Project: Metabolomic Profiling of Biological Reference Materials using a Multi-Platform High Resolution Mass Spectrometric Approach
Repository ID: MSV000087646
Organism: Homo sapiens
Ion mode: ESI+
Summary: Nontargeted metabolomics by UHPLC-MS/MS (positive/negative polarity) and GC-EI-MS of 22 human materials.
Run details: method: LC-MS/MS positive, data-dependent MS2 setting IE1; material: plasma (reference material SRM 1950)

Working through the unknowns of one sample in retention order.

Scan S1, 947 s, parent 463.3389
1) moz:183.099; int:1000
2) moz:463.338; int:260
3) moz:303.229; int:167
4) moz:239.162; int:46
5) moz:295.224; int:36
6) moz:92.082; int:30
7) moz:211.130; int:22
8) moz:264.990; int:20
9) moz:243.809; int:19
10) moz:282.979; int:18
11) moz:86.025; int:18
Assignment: Ranked ion formulas (unconfirmed): C26H48NaO5+, score 0.11.

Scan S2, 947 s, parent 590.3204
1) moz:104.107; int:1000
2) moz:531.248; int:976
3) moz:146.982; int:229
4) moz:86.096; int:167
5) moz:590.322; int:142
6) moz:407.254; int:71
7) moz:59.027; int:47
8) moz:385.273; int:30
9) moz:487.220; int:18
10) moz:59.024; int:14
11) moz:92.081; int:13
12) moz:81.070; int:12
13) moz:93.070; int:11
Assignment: A weak lead: LPC 22:6, C30H50NO7P, [M+Na]+.
Fragment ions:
- m/z 86.096 C5H12N+
- m/z 104.107 C5H14NO+
- m/z 146.982 C2H5NaO4P+
- m/z 531.248 C27H41NaO7P+ (loss of C3H9N)
- m/z 590.322 C30H50NNaO7P+ (precursor)

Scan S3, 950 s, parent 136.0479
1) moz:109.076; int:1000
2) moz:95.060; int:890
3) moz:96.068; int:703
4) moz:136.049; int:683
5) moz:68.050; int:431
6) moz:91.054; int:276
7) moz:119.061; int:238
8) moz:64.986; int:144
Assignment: Ion formula C4H7N3NaO+; adduct and structure open. Another ion of the same compound would help confirm this.

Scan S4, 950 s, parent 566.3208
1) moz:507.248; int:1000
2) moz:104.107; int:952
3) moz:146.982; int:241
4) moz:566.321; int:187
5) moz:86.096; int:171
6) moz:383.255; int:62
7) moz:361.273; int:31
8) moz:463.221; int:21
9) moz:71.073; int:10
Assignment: Probably LPC 20:4, C28H50NO7P, as [M+Na]+.
Fragment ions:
- m/z 86.096 C5H12N+
- m/z 104.107 C5H14NO+
- m/z 146.982 C2H5NaO4P+
- m/z 507.248 C25H41NaO7P+ (loss of C3H9N)
- m/z 566.321 C28H50NNaO7P+ (precursor)

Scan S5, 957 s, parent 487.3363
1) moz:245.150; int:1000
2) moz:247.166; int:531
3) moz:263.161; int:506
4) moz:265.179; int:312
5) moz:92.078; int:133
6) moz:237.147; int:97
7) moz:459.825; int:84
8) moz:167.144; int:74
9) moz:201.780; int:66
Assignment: Tentative composition C28H48NaO5+.
Fragment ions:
- m/z 167.144 C11H19O+
- m/z 237.147 C12H22NaO3+
- m/z 245.150 C14H22NaO2+
- m/z 247.166 C14H24NaO2+
- m/z 263.161 C14H24NaO3+

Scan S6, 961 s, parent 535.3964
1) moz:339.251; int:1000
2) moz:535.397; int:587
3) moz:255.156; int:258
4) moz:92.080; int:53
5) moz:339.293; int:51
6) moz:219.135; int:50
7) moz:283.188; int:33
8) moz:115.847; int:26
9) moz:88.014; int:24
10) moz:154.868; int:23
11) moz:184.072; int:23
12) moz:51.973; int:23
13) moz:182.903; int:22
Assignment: Ranked ion formulas (unconfirmed): C30H56NaO6+, score 0.15.

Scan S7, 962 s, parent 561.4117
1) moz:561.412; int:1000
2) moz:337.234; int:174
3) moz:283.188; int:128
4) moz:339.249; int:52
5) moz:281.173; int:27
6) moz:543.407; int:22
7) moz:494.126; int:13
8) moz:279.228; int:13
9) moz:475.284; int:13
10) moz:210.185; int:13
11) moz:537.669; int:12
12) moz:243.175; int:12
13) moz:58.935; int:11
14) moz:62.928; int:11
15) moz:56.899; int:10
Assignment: Ranked ion formulas (unconfirmed): C32H58NaO6+, score 0.19.

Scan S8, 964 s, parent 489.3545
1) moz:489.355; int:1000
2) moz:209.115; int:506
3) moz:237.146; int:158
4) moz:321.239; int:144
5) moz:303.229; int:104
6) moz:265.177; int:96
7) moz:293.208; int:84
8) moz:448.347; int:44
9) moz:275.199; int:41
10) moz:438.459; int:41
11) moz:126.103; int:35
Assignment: Low-mass fragments fit 126.103 C6H12N3+. Ranked ion formulas (unconfirmed): C28H50NaO5+, score 0.16.

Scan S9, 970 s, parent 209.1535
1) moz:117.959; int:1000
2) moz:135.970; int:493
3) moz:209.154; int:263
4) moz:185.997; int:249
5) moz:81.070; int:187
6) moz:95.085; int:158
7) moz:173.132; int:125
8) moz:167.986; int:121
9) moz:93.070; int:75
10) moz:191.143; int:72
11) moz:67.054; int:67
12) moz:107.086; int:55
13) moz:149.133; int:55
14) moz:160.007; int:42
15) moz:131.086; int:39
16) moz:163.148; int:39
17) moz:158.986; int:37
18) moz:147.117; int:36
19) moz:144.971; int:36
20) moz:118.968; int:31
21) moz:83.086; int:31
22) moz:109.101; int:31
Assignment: Tentative composition C13H21O2+. Some main peaks are unassigned, so the spectrum may be mixed.

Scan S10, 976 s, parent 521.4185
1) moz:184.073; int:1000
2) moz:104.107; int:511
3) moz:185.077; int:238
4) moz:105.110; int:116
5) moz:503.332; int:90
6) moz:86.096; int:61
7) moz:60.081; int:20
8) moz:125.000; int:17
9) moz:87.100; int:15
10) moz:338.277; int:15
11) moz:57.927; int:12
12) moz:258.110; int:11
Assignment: Low-mass fragments fit 104.107 C5H14NO+, 86.096 C5H12N+.

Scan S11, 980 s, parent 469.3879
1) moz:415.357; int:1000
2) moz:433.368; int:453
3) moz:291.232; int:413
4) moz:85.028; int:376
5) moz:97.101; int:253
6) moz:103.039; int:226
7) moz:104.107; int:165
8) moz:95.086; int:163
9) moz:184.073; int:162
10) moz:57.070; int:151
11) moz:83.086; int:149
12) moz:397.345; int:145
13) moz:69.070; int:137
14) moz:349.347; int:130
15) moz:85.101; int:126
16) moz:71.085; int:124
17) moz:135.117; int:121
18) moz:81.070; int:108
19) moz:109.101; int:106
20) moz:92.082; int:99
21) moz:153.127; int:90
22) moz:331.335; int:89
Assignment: Losses from the precursor: 2 H2O to 433.368, 3 H2O to 415.357. Low-mass fragments fit 153.127 C10H17O+, 135.117 C10H15+, 109.101 C8H13+, 104.107 C5H14NO+, 103.039 C4H7O3+, 97.101 C7H13+, 95.086 C7H11+, 85.101 C6H13+, 85.028 C4H5O2+, 83.086 C6H11+, 81.070 C6H9+, 71.085 C5H11+, 69.070 C5H9+, 57.070 C4H9+.

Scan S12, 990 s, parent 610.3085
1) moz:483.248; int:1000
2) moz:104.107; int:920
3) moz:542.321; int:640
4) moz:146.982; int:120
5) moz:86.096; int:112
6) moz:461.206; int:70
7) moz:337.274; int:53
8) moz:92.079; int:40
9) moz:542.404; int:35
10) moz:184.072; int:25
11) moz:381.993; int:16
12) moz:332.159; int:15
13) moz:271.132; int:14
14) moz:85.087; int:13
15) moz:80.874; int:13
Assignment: Low-mass fragments fit 104.107 C5H14NO+, 86.096 C5H12N+. Ranked ion formulas (unconfirmed): C31H45N3NaO8+, score 0.12.

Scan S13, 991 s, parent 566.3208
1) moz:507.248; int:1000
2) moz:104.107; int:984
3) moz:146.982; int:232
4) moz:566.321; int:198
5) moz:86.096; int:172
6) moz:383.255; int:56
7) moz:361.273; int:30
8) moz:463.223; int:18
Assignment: Probably LPC 20:4, C28H50NO7P, as [M+Na]+.
Fragment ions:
- m/z 86.096 C5H12N+
- m/z 104.107 C5H14NO+
- m/z 146.982 C2H5NaO4P+
- m/z 507.248 C25H41NaO7P+ (loss of C3H9N)
- m/z 566.321 C28H50NNaO7P+ (precursor)

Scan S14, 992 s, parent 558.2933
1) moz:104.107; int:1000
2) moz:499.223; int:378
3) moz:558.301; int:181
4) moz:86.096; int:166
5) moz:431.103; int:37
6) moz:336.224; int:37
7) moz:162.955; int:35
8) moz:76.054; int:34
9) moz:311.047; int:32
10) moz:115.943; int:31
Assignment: A weak lead: LPC 18:2, C26H50NO7P, [M+K]+.
Fragment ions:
- m/z 86.096 C5H12N+
- m/z 104.107 C5H14NO+
- m/z 499.223 C23H41KO7P+ (loss of C3H9N)
- m/z 558.301 C26H50KNO7P+ (precursor)

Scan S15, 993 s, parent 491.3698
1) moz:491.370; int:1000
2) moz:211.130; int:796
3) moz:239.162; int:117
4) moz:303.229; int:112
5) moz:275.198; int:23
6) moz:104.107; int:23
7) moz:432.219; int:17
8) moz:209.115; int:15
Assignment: Ranked ion formulas (unconfirmed): C28H52NaO5+, score 0.08.

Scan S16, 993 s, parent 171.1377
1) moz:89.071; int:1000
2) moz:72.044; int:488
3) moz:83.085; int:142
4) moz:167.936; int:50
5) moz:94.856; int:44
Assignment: Tentative composition C10H19O2+.

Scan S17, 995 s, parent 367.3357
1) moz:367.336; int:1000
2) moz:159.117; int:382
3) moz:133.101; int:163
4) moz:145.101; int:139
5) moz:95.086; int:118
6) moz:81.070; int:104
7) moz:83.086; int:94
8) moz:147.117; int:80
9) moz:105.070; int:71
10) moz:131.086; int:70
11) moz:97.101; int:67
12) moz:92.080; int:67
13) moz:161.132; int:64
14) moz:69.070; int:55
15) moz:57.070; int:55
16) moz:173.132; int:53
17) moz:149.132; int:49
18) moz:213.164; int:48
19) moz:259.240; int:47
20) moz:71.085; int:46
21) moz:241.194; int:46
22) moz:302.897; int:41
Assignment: Likely formula C27H46O2 ([M+H-2H2O]+, ion C27H43+). Likely class: Steroids and steroid derivatives.
Candidates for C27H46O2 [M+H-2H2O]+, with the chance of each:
- 4beta-hydroxy-cholesterol (LMST01010014), CC(C)CCCC(C)C1CCC2C3CC=C4C(O)C(O)CCC4(C)C3CCC12C 0.30
- 7alpha-Hydroxycholesterol, CC(C)CCCC(C)C1CCC2C3C(O)C=C4CC(O)CCC4(C)C3CCC12C 0.10
- CC(C)CCCC(C)C1CCC2C3CC(O)C4=CC(O)CCC4(C)C3CCC12C 0.08
- CC(C)CCCC(C)C1CCC2C3CC=C4CC(O)CCC4(C)C3C(O)CC12C 0.07
- CC(C)CCCC(C)C1CCC2C3CC=C4CC(O)CC(O)C4(C)C3CCC12C 0.05
- something else 0.40
Fragment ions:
- m/z 57.070 C4H9+
- m/z 69.070 C5H9+
- m/z 71.085 C5H11+
- m/z 81.070 C6H9+
- m/z 83.086 C6H11+
- m/z 95.086 C7H11+
- m/z 97.101 C7H13+
- m/z 105.070 C8H9+
- m/z 131.086 C10H11+
- m/z 133.101 C10H13+
- m/z 145.101 C11H13+
- m/z 147.117 C11H15+
- m/z 149.132 C11H17+
- m/z 159.117 C12H15+
- m/z 161.132 C12H17+
- m/z 173.132 C13H17+ (loss of C14H26)
- m/z 213.164 C16H21+ (loss of C11H22)
- m/z 367.336 C27H43+ (precursor)

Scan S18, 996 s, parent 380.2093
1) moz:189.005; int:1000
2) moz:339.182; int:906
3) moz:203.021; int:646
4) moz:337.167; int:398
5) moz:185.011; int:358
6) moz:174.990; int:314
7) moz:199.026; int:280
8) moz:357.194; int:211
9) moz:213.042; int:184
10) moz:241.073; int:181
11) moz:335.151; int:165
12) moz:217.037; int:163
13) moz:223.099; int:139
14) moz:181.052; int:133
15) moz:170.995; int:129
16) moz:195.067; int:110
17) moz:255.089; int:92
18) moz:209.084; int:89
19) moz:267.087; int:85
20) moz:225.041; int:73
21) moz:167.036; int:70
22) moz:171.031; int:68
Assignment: Reads as metal adduct ion.

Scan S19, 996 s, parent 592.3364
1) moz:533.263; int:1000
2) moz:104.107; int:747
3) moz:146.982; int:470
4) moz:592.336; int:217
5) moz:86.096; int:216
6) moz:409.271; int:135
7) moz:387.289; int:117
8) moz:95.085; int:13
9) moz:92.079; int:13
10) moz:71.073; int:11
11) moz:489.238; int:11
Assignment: A weak lead: LPC 22:5, C30H52NO7P, [M+Na]+.
Fragment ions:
- m/z 86.096 C5H12N+
- m/z 104.107 C5H14NO+
- m/z 146.982 C2H5NaO4P+
- m/z 387.289 C25H39O3+
- m/z 533.263 C27H43NaO7P+ (loss of C3H9N)
- m/z 592.336 C30H52NNaO7P+ (precursor)

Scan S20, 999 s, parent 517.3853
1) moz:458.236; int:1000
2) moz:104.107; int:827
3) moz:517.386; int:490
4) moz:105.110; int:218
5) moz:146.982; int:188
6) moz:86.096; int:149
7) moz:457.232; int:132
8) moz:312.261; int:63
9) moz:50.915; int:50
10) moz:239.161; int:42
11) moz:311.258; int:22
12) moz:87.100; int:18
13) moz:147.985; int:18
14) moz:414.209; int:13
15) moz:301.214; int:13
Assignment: Low-mass fragments fit 104.107 C5H14NO+, 86.096 C5H12N+.

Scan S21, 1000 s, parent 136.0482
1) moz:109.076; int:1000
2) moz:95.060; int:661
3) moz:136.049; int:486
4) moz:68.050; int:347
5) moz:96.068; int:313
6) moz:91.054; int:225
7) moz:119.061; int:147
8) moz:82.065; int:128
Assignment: Tentative composition C4H7N3NaO+. Another ion of the same compound would help confirm this.

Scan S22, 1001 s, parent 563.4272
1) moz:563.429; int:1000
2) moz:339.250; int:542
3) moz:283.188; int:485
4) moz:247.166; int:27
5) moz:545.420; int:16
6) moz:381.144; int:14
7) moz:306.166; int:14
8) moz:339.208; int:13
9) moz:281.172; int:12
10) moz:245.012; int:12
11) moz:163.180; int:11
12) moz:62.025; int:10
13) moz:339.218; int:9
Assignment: Tentative composition C32H60NaO6+.
Fragment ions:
- m/z 247.166 C14H24NaO2+
- m/z 283.188 C14H28NaO4+
- m/z 339.250 C18H36NaO4+
- m/z 563.429 C32H60NaO6+ (precursor)
